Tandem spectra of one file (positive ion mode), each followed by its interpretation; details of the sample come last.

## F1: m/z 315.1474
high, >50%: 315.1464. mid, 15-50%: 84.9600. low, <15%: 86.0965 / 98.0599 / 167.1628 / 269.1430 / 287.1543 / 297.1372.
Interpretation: Mass differences fit H2O to 297.1372, CH2O2 to 269.1430. Small ions: 98.0599 C5H8NO+, 86.0965 C5H12N+. RT 163 s.

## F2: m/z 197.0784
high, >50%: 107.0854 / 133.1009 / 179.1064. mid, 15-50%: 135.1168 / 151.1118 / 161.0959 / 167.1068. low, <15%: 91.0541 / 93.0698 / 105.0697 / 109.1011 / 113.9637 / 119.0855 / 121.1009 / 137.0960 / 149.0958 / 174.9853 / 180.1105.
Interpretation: Best ion formula, uncertain: C8H14NaO4+. Much of the strong signal is not assigned to this ion. RT 165 s.

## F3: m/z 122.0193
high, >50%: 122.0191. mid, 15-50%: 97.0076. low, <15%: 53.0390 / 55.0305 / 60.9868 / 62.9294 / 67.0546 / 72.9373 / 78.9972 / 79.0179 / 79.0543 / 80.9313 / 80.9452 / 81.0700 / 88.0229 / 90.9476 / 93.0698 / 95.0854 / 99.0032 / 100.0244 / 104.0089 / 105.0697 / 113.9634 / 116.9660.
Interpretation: Mass differences fit H2O to 104.0089. RT 166 s.

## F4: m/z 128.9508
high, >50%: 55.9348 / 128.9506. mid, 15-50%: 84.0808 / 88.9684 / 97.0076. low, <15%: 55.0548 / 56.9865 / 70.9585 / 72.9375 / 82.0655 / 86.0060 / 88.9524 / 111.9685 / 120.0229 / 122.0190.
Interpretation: Reads as inorganic or metal-containing ion. Confidence 0.80. RT 168 s.

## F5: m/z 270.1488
high, >50%: 170.0963 [C12H12N+] / 270.1489 [C17H20NO2+ (precursor)]. mid, 15-50%: 101.0595 [C5H9O2+]. low, <15%: 55.0546 [C4H7+].
Interpretation: Ion C17H20NO2+, likely [M]+ of C17H20NO2; structure open. Confidence 0.79. RT 170 s.
Chance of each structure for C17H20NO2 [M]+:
  O=C(O)CCCC[n+]1ccc(Cc2ccccc2)cc1 (in silico), p=9%
  O=C(O)CCCC[n+]1cccc(Cc2ccccc2)c1 (in silico), p=8%
  not listed, p=83%

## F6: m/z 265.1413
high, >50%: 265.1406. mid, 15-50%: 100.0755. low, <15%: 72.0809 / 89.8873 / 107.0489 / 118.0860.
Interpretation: Best ion formula, uncertain: C13H22NaO4+. Another ion of the same compound would help confirm this. RT 170 s.

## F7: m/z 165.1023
high, >50%: 165.1022 [C9H13N2O+ (precursor)]. mid, 15-50%: 120.0807 [C8H10N+] / 136.0756 [C8H10NO+] / 142.9665. low, <15%: 62.9262 / 93.0705 [C7H9+] / 119.0855 / 123.0434 / 137.0788.
Interpretation: Best ion formula, uncertain: C9H13N2O+. Confidence 0.87. RT 171 s.
Chance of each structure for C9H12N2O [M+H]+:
  NC(=O)C(N)Cc1ccccc1, p=38%
  Kynuramine, NCCC(=O)c1ccccc1N, p=5%
  not listed, p=57%

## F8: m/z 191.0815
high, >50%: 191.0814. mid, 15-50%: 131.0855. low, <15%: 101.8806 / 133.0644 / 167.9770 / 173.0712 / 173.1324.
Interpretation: Ion C10H11N2O2+, likely [M+H]+ of C10H10N2O2; structure open. RT 173 s.

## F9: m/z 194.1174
high, >50%: 135.0439 [C8H7O2+] / 194.1172 [C11H16NO2+ (precursor)]. low, <15%: 52.9763 / 58.0655 [C3H8N+] / 71.9520 / 71.9988 / 93.0696 / 95.0851 / 99.1175 / 102.1259 / 107.0490 / 123.0805 / 126.0241 / 130.9890 / 137.0956 / 138.1277 / 149.0601 / 166.1231.
Interpretation: Tentatively (4-carboxyphenyl)methyl-trimethylazanium, C[N+](C)(C)Cc1ccc(C(=O)O)cc1 (C11H16NO2, [M]+). Confidence 0.56. RT 176 s.
Chance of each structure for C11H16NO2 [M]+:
  (4-carboxyphenyl)methyl-trimethylazanium, C[N+](C)(C)Cc1ccc(C(=O)O)cc1, p=56%
  (3-carboxyphenyl)methyl-trimethylazanium, C[N+](C)(C)Cc1cccc(C(=O)O)c1, p=6%
  not listed, p=38%

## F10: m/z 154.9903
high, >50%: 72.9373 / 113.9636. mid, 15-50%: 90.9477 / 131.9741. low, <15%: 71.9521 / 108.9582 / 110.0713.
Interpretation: Reads as inorganic or metal-containing ion. Confidence 0.80. RT 180 s.

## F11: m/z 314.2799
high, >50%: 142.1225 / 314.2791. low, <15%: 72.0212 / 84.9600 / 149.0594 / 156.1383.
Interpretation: Ranked ion formulas (unconfirmed): C17H36N3O2+ (score 0.54, explains 86%). The first would be C17H35N3O2 as [M+H]+. If C17H36N3O2+: peaks explained: 156.1383 C9H18NO+, 149.0594 C9H9O2+, 142.1225 C8H16NO+. RT 181 s.

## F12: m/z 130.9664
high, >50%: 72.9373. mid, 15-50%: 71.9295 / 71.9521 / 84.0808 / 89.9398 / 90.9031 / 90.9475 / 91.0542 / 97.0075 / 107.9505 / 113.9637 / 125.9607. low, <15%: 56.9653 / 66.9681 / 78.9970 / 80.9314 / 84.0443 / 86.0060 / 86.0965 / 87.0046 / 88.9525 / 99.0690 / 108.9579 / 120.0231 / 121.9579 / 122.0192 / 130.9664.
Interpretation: Reads as inorganic or metal-containing ion. Confidence 0.80. RT 183 s.

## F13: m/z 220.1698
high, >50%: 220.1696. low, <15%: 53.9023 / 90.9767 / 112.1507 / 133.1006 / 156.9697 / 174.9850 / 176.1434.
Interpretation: Best ion formula, uncertain: C14H22NO+. A better scan would help confirm this. RT 187 s.

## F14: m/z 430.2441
high, >50%: 216.1230 [C10H18NO4+]. mid, 15-50%: 123.1169 [C9H15+] / 159.0651 [C7H11O4+ from *CCOC(=O)CCC(=O)OC]. low, <15%: 81.0060 / 81.0703 [C6H9+] / 84.0810 [C5H10N+ tetrahydropyridinium (piperidine type)] / 115.0390 [C5H7O3+ from *C(=O)CCC(=O)OC] / 151.8120 / 188.7976 / 430.2443 [C21H36NO8+ (precursor)].
Interpretation: Likely COC(=O)CCC(=O)OCCN1C(C)(C)CC(OC(=O)CCC(=O)OC)CC1(C)C (C21H35NO8, [M+H]+). Class: Carboxylic acids and derivatives. Confidence 0.76. RT 188 s.
Chance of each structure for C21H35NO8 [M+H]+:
  COC(=O)CCC(=O)OCCN1C(C)(C)CC(OC(=O)CCC(=O)OC)CC1(C)C, p=76%
  not listed, p=24%

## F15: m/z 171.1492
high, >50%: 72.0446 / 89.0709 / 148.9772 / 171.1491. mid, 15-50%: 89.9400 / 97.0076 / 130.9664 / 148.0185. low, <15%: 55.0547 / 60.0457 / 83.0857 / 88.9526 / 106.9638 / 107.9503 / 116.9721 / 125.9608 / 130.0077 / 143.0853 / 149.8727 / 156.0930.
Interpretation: Best ion formula, uncertain: C9H19N2O+. RT 189 s.

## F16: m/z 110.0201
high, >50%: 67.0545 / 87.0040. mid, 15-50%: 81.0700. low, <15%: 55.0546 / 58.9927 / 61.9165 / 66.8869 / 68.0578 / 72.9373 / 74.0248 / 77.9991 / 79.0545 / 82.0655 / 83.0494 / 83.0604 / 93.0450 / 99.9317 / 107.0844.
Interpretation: Probably not a sample metabolite as such: magnesium adduct ion, MgC2H4N3O+. A better scan would help confirm this. Confidence 0.90. RT 191 s.

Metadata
Organism: Rattus
Instrument: Q Exactive
Study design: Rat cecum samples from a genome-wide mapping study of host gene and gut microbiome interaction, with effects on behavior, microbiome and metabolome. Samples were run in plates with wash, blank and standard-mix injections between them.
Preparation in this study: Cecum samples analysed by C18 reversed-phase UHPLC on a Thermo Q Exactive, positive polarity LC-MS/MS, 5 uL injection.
Material: cecum
Method: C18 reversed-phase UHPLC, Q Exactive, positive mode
Project: SEED - Rat Cecum
Keywords: SEED, CMI, rat, cecum
MassIVE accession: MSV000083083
